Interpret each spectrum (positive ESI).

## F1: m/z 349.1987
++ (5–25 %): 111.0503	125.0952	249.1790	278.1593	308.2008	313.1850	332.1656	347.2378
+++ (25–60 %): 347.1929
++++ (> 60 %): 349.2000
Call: Tentative composition C18H30NaO5+. This ion alone may not settle the call. RT 235 s.

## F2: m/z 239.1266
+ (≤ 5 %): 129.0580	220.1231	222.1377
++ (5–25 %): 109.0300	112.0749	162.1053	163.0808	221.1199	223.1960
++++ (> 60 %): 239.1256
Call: Tentative composition C13H19O4+. A better scan would help confirm this. RT 235 s.

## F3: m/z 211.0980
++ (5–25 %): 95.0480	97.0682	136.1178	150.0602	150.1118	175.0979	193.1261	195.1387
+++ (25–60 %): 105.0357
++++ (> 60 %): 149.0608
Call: Likely 2-(2-Hydroxyethoxy)ethyl benzoate, O=C(OCCOCCO)c1ccccc1 (C11H14O4, [M+H]+). A better scan would help confirm this. RT 239 s.
Chance of each structure for C11H14O4 [M+H]+: 2-(2-Hydroxyethoxy)ethyl benzoate, O=C(OCCOCCO)c1ccccc1, p=0.73 | other, p=0.27

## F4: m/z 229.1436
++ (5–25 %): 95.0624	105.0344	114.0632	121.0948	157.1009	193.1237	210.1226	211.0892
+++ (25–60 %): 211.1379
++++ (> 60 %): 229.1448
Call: Ion formula C12H21O4+; adduct and structure open. A better scan would help confirm this. Much of the strong signal is not assigned to this ion. RT 231 s.

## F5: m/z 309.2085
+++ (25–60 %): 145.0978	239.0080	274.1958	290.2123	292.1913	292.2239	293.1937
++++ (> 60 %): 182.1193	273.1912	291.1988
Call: Tentative composition C18H29O4+. A better scan would help confirm this. RT 236 s.

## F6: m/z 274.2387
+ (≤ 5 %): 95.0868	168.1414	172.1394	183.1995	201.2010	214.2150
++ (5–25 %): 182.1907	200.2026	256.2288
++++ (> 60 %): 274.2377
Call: Fragment formulas: 256.2288 C15H30NO2+, 200.2026 C12H26NO+. Likely formula C15H31NO3 ([M+H]+, ion C15H32NO3+). RT 227 s.

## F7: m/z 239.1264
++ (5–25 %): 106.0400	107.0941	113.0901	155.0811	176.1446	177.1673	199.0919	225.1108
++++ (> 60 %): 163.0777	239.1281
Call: Ion formula C13H19O4+; adduct and structure open. A better scan would help confirm this. RT 236 s.

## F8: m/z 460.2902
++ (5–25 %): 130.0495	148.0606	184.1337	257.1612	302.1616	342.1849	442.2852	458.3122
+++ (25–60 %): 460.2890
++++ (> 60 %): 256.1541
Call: Tentative composition C23H42NO8+. The call may need more than this one scan. RT 226 s.

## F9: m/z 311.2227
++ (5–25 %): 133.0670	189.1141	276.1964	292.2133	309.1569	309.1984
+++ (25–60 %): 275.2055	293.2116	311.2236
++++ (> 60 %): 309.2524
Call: Tentative composition C18H31O4+. A better scan would help confirm this. RT 238 s.

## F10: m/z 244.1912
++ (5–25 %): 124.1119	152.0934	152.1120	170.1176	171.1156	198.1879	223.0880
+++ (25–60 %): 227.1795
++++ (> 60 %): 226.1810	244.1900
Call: Tentative composition C13H26NO3+. A better scan would help confirm this. RT 228 s.

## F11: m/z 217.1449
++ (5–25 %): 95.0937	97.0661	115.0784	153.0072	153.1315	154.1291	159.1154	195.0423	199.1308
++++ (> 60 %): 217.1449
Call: Tentative composition C11H21O4+. A better scan would help confirm this. RT 236 s.

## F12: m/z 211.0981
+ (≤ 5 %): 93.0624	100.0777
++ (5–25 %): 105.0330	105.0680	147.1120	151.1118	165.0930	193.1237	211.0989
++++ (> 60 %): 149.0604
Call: Likely formula C11H14O4 ([M+H]+, ion C11H15O4+). A better scan would help confirm this. RT 237 s.
Chance of each structure for C11H14O4 [M+H]+: 2-(2-Hydroxyethoxy)ethyl benzoate, O=C(OCCOCCO)c1ccccc1, p=0.31 | 2-(methoxymethoxy)ethyl benzoate, COCOCCOC(=O)c1ccccc1, p=0.05 | other, p=0.64

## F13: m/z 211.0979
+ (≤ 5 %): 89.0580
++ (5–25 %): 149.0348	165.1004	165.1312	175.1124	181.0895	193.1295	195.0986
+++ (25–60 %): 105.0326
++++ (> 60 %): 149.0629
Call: Ion formula C11H15O4+; adduct and structure open. A better scan would help confirm this. Much of the strong signal is not assigned to this ion. RT 229 s.

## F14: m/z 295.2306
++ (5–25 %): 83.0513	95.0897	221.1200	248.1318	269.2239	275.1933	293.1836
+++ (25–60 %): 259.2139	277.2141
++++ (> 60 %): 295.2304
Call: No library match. Formula: undetermined. RT 236 s.

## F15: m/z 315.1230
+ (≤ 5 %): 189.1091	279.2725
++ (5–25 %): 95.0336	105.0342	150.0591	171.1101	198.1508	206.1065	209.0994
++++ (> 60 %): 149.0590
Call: Likely formula C18H18O5 ([M+H]+, ion C18H19O5+). RT 240 s.
Chance of each structure for C18H18O5 [M+H]+: Diethylene glycol dibenzoate, O=C(OCCOCCOC(=O)c1ccccc1)c1ccccc1, p=0.34 | other, p=0.66

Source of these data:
Organism: Homo sapiens
Instrument: maXis
Study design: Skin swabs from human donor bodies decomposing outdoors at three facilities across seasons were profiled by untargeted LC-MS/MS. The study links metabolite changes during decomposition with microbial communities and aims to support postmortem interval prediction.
Extract: 80% methanol
Material: skin swab
Method: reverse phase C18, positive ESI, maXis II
Clinical group: deceased
Treatment: decomposition of donor body outdoors
Project: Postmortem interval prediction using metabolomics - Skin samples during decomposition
